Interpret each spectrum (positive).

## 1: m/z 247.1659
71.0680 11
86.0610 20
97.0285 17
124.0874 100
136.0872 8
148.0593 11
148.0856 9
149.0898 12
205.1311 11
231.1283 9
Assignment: The ion at 124.0874 would be the monomer if this is a proton-bound dimer. By mass alone: 136.0872 C7H10N3+, 97.0285 C5H5O2+. Observed at 25.4 min.

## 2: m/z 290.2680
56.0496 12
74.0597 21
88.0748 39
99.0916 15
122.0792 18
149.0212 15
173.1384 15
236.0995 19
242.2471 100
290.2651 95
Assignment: By mass alone: 74.0597 C3H8NO+, 56.0496 C3H6N+. Observed at 25.5 min.

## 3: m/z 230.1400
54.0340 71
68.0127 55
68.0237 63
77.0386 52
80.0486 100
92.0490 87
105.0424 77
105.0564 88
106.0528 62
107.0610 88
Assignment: By mass alone: 107.0610 C6H7N2+, 68.0127 C3H2NO+, 54.0340 C3H4N+. Observed at 25.4 min.

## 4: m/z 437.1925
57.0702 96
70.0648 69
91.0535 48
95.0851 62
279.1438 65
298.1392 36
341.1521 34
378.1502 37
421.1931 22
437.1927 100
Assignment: By mass alone: 95.0851 C7H11+, 70.0648 C4H8N+, 57.0702 C4H9+. Possible markers: 70.0648 (proline immonium). Observed at 25.4 min.

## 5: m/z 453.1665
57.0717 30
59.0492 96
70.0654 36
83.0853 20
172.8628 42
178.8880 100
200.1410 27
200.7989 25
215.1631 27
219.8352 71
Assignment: By mass alone: 83.0853 C6H11+, 70.0654 C4H8N+, 59.0492 C3H7O+. Possible markers: 70.0654 (proline immonium). Observed at 25.4 min.

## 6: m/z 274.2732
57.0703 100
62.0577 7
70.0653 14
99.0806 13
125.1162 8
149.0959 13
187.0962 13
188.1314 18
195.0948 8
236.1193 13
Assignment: Likely formula C16H35NO2 ([M+H]+, ion C16H36NO2+). (p = 0.83). Observed at 25.4 min.
Fragment ions: 99.0806: C6H11O+ (loss of C10H25NO); 70.0653: C4H8N+; 57.0703: C4H9+
Candidates for C16H35NO2 [M+H]+, with the chance of each: Lauryldiethanolamine, CCCCCCCCCCCCN(CCO)CCO (0.44); other (0.56)

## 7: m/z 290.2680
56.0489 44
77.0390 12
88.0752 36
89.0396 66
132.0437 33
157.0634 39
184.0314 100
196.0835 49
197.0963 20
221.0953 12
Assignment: The ion is C16H36NO3+. A better scan would help confirm this. Observed at 25.4 min.

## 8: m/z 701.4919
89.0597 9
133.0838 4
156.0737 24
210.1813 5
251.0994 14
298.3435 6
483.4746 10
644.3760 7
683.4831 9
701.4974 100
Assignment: Losses from the precursor: H2O to 683.4831. By mass alone: 89.0597 C4H9O2+. Possible markers: 89.0597 (polyethylene glycol unit). Observed at 25.5 min.

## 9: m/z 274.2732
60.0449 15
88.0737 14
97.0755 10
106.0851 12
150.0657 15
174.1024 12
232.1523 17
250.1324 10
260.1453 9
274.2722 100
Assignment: By mass alone: 60.0449 C2H6NO+. Observed at 25.4 min.

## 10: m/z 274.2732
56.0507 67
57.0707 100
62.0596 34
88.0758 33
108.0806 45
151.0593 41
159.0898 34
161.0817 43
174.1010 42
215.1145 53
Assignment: The ion is C16H36NO2+. Much of the strong signal is not assigned to this ion. Observed at 25.4 min.

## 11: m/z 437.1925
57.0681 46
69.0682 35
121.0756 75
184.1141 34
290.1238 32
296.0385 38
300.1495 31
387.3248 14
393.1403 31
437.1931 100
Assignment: Tentative composition C24H30NaO6+. A better scan would help confirm this. Much of the strong signal is not assigned to this ion. Observed at 25.4 min.

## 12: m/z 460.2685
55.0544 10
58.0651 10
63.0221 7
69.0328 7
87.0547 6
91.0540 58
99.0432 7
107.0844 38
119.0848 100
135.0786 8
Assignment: Tentative composition C27H34N5O2+. A better scan would help confirm this. (p = 0.77). Observed at 25.5 min.
Fragment ions: 119.0848: C9H11+; 91.0540: C7H7+; 87.0547: C3H7N2O+; 69.0328: C4H5O+; 63.0221: C5H3+; 58.0651: C3H8N+; 55.0544: C4H7+

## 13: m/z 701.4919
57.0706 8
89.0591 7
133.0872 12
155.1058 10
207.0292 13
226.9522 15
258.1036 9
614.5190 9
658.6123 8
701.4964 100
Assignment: By mass alone: 89.0591 C4H9O2+, 57.0706 C4H9+. Possible markers: 89.0591 (polyethylene glycol unit). Observed at 25.5 min.

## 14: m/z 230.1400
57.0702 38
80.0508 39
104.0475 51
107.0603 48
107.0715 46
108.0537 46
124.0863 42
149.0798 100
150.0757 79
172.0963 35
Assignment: By mass alone: 107.0603 C6H7N2+, 57.0702 C4H9+. Observed at 25.4 min.

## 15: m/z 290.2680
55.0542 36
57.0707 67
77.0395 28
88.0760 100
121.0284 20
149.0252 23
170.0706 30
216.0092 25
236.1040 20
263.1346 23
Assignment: The ion is C16H36NO3+. (p = 0.91). Observed at 25.4 min.
Fragment ions: 88.0760: C4H10NO+; 77.0395: C6H5+; 57.0707: C4H9+; 55.0542: C4H7+
Candidates, with the chance of each: hydroxyhexadecanoate, CCCCCCCCCCCCCCC(O)C(=O)O as [M+NH4]+ (0.30); 1-[bis(2-hydroxyethyl)amino]dodecan-2-ol, CCCCCCCCCCC(O)CN(CCO)CCO as [M+H]+ (0.04); other (0.66)

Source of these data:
Source: Tolypocladium inflatum
Instrument: 6545 Q-TOF LC/MS
Preparation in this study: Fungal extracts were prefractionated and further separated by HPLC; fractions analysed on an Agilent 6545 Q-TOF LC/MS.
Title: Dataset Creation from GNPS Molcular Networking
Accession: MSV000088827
